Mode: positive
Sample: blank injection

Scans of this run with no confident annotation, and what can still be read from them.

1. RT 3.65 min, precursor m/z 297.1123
297.1120 100 C18H17O4+ precursor
265.0859 92 C17H13O3+ loss of CH4O
282.0887 84 C17H14O4+•
237.0901 78
205.0653 52 C15H9O+ loss of C3H8O3
222.0668 48
250.0626 43 C16H10O3+•
233.0603 29 C16H9O2+ loss of C2H8O2
251.0694 29
194.0730 27 C14H10O+•
239.0704 27 C15H11O3+ loss of C3H6O
267.0657 26 C16H11O4+ loss of C2H6
266.0938 24 C17H14O3+•
166.0873 22
234.0674 19 C16H10O2+•
177.0715 19
211.0726 18
223.0745 17
221.0611 14 C15H9O2+ loss of C3H8O2
253.0823 13
219.0799 12 C16H11O+ loss of C2H6O3
283.0954 11
ID: C18H17O4+; most likely C18H16O4 as [M+H]+. No structure assigned.
Chance of each structure for C18H16O4 [M+H]+: 5-(4-hydroxy-3-methoxyphenyl)-3-methoxynaphthalen-2-ol, COc1cc(-c2cccc3cc(O)c(OC)cc23)ccc1O 0.37 | Dehydroxymethylailanthoidol, C=Cc1cc(OC)c2oc(-c3ccc(O)c(OC)c3)cc2c1 0.11 | 8-(4-hydroxy-3-methoxyphenyl)-3-methoxynaphthalen-2-ol, COc1cc(-c2cccc3cc(OC)c(O)cc23)ccc1O 0.09 | COc1ccc(C=Cc2cc(OC)c3ccoc3c2)cc1O 0.05 | COc1ccc(C=Cc2cc(OC)c3occc3c2)cc1O 0.05 | none of these 0.33

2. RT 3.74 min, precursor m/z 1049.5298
1049.5288 100 C52H82NaO20+ precursor
151.0392 28 C8H7O3+
703.2537 5
297.1116 4
152.0426 4
233.0783 3 C11H14NaO4+
137.0608 3 C8H9O2+
366.1399 2
204.0888 2
321.1148 2
704.2498 2
353.1052 2 C11H22NaO11+
138.0562 2
339.1232 2 C20H19O5+
126.0555 2
129.0553 2 C6H9O3+
622.0242 1
367.1155 1 C19H20NaO6+
1047.0303 1
325.1103 1 C10H22NaO10+
259.0962 1 C15H15O4+
541.1780 1
ID: C52H82NaO20+; most likely C52H82O20 as [M+Na]+. No structure assigned. Another ion of the same compound would help confirm this.

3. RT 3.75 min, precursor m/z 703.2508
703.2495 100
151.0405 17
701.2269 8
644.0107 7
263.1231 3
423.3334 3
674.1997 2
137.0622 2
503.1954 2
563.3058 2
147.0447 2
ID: Best ion formula, uncertain: C40H40NaO10+. This scan alone may not settle the call.

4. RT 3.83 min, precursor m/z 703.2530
703.2499 100 C40H40NaO10+ precursor
151.0394 15 C8H7O3+
644.0034 7
137.0605 6 C8H9O2+
297.1167 4
131.0034 2
153.0525 2 C6H10NaO3+
233.0810 2 C13H13O4+
152.0405 2
622.0182 2
609.1270 2
ID: Best ion formula, uncertain: C40H40NaO10+.
Chance of each structure for C40H40O10 [M+Na]+: Ramonanin B, (rel)-, C=C1C(c2ccc(O)c(OC)c2)OC(c2ccc(O)c(OC)c2)C12CCC1=C(C2)C(c2ccc(O)c(OC)c2)OC1c1ccc(O)c(OC)c1 0.43 | C=C1C(c2ccc(O)c(OC)c2)OC(c2ccc(O)c(OC)c2)C12CCC1=C(C2)C(c2ccc(O)c(CO)c2)OC1c1ccc(O)c(CO)c1 0.04 | none of these 0.53

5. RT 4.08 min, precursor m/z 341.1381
297.1119 100 C18H17O4+ loss of C2H4O
325.1054 83
151.0389 50 C8H7O3+
189.0912 47 C12H13O2+
341.1339 43
298.1175 40
217.0858 35 C13H13O3+
326.1132 29
310.1197 20 C19H18O4+•
174.0672 18 C11H10O2+•
282.0909 16
283.0971 14 C17H15O4+ loss of C3H6O
309.1141 13
296.1004 12
281.1211 11
157.0652 11 C11H9O+
267.0994 11
218.0910 11
339.1217 8
238.0998 8
190.0931 7
137.0606 7 C8H9O2+
ID: [M+H]+ of C20H20O5; best candidate, uncertain: alpha-guaiaconic acid, COc1cc(-c2oc(-c3ccc(O)c(OC)c3)c(C)c2C)ccc1O.
Chance of each structure for C20H20O5 [M+H]+: alpha-guaiaconic acid, COc1cc(-c2oc(-c3ccc(O)c(OC)c3)c(C)c2C)ccc1O 0.65 | COc1ccc(-c2oc(-c3ccc(OC)c(O)c3)c(C)c2C)cc1O 0.08 | COC=Cc1cc(OC)c2oc(-c3ccc(O)c(OC)c3)c(C)c2c1 0.06 | COc1cc(-c2oc(C)c(-c3ccc(O)c(OC)c3)c2C)ccc1O 0.04 | none of these 0.17

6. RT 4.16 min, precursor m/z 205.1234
160.9910 100
159.0804 82 C11H11O+ loss of C2H6O
131.0849 77 C10H11+ loss of C3H6O2
161.9984 70
179.0013 51
180.0095 48
145.1005 48 C11H13+ loss of C2H4O2
116.0618 40 C9H8+•
158.0719 36
130.0776 33 C10H10+•
115.0541 32 C9H7+ loss of C4H10O2
197.0122 31
144.0574 30 C10H8O+•
161.0591 27 C10H9O2+ loss of C3H8
145.0654 26 C10H9O+ loss of C3H8O
173.0963 26 C12H13O+ loss of CH4O
105.0697 24 C8H9+
131.0500 23 C9H7O+ loss of C4H10O
137.0598 22 C8H9O2+ loss of C5H8
129.0706 22 C10H9+ loss of C3H8O2
117.0690 21
91.0537 19 C7H7+
ID: Best ion formula, uncertain: C13H17O2+.

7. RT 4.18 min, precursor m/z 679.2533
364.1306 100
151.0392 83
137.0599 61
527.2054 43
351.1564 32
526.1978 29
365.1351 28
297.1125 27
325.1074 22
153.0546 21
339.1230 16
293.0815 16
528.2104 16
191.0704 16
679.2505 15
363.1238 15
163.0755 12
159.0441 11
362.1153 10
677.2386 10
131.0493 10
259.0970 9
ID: By mass alone: 153.0546 C8H9O3+. Tentative formulas, best first: C26H44N2NaO17+, score 0.08.

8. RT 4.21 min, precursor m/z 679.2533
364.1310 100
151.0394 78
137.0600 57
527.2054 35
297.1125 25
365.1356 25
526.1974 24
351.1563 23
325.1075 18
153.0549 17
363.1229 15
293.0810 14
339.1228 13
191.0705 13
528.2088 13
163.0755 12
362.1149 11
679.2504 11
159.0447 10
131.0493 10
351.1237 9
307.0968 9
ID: By mass alone: 153.0549 C8H9O3+, 137.0600 C8H9O2+. Tentative formulas, best first: C38H40NaO10+, score 0.13.
